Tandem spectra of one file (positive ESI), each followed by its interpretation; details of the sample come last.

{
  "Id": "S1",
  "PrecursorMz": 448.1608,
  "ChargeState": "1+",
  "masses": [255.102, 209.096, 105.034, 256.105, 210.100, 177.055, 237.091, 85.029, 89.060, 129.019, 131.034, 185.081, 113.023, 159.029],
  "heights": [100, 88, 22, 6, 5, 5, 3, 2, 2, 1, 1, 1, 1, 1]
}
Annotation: Likely Ketoprofen glucuronide, CC(C(=O)OC1OC(C(=O)O)C(O)C(O)C1O)c1cccc(C(=O)c2ccccc2)c1 or a close isomer (C22H22O9, [M+NH4]+). Likely class: Benzene and substituted derivatives. (p = 0.75). RT 5.5 min.
Structure candidates for C22H22O9 [M+NH4]+, most likely first: Ketoprofen glucuronide, CC(C(=O)OC1OC(C(=O)O)C(O)C(O)C1O)c1cccc(C(=O)c2ccccc2)c1: 0.75; CC(C(=O)OC1C(O)OC(C(=O)O)C(O)C1O)c1cccc(C(=O)c2ccccc2)c1: 0.05; other: 0.20
Fragment ions: 105.034 C7H5O+; 177.055 C10H9O3+; 209.096 C15H13O+; 255.102 C16H15O3+

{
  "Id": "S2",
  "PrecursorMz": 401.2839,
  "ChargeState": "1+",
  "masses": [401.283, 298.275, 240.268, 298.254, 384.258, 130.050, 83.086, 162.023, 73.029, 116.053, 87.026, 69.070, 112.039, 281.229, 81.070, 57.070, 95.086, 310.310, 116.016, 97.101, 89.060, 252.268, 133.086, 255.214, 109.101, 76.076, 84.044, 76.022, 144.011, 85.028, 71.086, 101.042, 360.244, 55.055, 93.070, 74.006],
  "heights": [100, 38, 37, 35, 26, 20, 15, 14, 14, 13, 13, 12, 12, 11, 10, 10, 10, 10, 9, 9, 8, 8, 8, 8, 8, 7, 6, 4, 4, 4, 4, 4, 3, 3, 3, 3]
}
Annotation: Ion C21H41N2O3S+, likely [M+H]+ of C21H40N2O3S; structure open. (p = 0.86). RT 5.7 min.
Structure candidates for C21H40N2O3S [M+H]+, most likely first: CCCCCCCCCCCCCCCC1NC(C(=O)NCC(=O)O)CS1 (in silico): 0.19; other: 0.81
Fragment ions: 55.055 C4H7+; 57.070 C4H9+; 69.070 C5H9+; 71.086 C5H11+; 73.029 C3H5O2+; 74.006 C2H4NS+; 76.022 C2H6NS+; 76.076 C3H10NO+; 81.070 C6H9+; 83.086 C6H11+; 84.044 C4H6NO+; 85.028 C4H5O2+; 87.026 C4H7S+; 93.070 C7H9+; 95.086 C7H11+; 97.101 C7H13+; 101.042 C5H9S+; 109.101 C8H13+; 112.039 C5H6NO2+; 116.016 C4H6NOS+; 116.053 C5H10NS+; 130.050 C5H8NO3+; 144.011 C5H6NO2S+; 162.023 C5H8NO3S+; 240.268 C16H34N+; 252.268 C17H34N+; 255.214 C16H31S+; 281.229 C18H33S+; 298.254 C21H32N+; 298.275 C18H36NO2+; 310.310 C20H40NO+ loss of CHNO2S; 384.258 C21H38NO3S+ loss of NH3; 401.283 C21H41N2O3S+ (precursor)

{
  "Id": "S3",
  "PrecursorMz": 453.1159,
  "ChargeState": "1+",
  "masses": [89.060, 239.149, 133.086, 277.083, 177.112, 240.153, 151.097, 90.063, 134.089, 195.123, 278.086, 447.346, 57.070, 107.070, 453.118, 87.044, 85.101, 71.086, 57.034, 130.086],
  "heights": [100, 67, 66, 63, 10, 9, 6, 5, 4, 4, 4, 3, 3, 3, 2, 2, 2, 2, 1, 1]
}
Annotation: Likely Ketoprofen glucuronide, CC(C(=O)OC1OC(C(=O)O)C(O)C(O)C1O)c1cccc(C(=O)c2ccccc2)c1 or a close isomer (C22H22O9, [M+Na]+). Likely class: Benzene and substituted derivatives. This ion alone may not settle the call. (p = 0.70). RT 5.7 min.
Fragment ions: 89.060 C4H9O2+; 133.086 C6H13O3+; 151.097 C6H15O4+; 277.083 C16H14NaO3+; 453.118 C22H22NaO9+ (precursor)

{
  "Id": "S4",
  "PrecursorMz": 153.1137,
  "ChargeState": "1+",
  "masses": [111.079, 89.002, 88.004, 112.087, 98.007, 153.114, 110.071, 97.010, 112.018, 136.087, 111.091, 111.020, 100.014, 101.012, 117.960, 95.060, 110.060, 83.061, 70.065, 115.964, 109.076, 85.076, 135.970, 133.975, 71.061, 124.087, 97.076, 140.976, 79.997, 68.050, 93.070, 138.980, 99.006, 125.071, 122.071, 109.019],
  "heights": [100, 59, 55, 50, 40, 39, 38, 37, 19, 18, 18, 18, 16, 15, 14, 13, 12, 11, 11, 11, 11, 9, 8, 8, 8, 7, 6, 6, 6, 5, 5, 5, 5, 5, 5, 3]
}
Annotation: Best ion formula, uncertain: C7H13N4+. RT 5.9 min.

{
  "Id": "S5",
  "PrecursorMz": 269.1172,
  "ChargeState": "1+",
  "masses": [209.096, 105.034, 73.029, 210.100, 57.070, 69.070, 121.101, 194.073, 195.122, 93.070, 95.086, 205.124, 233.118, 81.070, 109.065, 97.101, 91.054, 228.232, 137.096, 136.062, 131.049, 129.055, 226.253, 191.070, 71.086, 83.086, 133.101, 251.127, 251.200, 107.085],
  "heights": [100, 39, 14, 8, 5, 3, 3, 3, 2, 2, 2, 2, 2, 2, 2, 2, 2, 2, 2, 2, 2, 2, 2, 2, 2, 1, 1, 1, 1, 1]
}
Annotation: Tentatively methyl 2-(3-benzoylphenyl)propanoate, COC(=O)C(C)c1cccc(C(=O)c2ccccc2)c1 (C17H16O3, [M+H]+). Likely class: Benzene and substituted derivatives. (p = 0.70). RT 6.0 min.
Structure candidates for C17H16O3 [M+H]+, most likely first: methyl 2-(3-benzoylphenyl)propanoate, COC(=O)C(C)c1cccc(C(=O)c2ccccc2)c1: 0.70; other: 0.30
Fragment ions: 57.070 C4H9+; 73.029 C3H5O2+; 105.034 C7H5O+; 209.096 C15H13O+ loss of C2H4O2

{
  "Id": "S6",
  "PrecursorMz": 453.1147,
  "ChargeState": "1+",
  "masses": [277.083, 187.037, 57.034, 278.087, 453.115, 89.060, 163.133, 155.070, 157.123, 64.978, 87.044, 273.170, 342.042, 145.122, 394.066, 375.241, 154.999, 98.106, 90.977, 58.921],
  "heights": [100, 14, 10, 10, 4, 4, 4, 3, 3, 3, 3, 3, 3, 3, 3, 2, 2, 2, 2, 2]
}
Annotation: Best ion formula, uncertain: C22H22NaO9+. (p = 0.57). RT 6.6 min.
Fragment ions: 57.034 C3H5O+; 187.037 C9H8NaO3+; 277.083 C16H14NaO3+; 453.115 C22H22NaO9+ (precursor)

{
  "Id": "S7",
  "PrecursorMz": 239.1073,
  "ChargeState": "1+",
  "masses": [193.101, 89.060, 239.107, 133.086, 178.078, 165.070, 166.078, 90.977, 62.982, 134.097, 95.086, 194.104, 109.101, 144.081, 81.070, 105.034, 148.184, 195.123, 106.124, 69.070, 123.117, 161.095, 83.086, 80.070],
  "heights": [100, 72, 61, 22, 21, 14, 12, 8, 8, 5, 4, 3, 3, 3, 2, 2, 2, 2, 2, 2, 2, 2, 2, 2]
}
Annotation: Tentatively Cicloprofen, CC(C(=O)O)c1ccc2c(c1)Cc1ccccc1-2 or a related isomer (C16H14O2, [M+H]+). Likely class: Fluorenes. (p = 0.52). RT 6.6 min.
Structure candidates for C16H14O2 [M+H]+, most likely first: Cicloprofen, CC(C(=O)O)c1ccc2c(c1)Cc1ccccc1-2: 0.27; 2-(9H-fluoren-9-yl)ethyl formate, O=COCCC1c2ccccc2-c2ccccc21: 0.05; other: 0.68
Fragment ions: 165.070 C13H9+ loss of C3H6O2; 166.078 C13H10+•; 178.078 C14H10+•; 193.101 C15H13+ loss of CH2O2; 239.107 C16H15O2+ (precursor)

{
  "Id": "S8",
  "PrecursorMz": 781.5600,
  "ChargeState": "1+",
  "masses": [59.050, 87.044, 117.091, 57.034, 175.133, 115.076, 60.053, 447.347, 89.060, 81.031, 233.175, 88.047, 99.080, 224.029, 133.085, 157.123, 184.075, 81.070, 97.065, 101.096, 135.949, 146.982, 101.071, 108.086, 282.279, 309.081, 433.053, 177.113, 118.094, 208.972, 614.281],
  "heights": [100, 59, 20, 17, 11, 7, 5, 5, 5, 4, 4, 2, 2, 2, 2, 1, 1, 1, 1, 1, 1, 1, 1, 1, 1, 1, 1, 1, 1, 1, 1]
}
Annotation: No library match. No formula scored well. Fragments with one fitting formula: 115.076 C6H11O2+, 87.044 C4H7O2+, 59.050 C3H7O+, 57.034 C3H5O+. RT 7.1 min.

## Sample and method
Sample origin: Homo sapiens
Acquired on: Q Exactive
Extract: methanol
Clinical group: healthy
Material: urine
Method: C18 positive ESI, Q Exactive
Dataset: Amerindians UrbanizationGradient
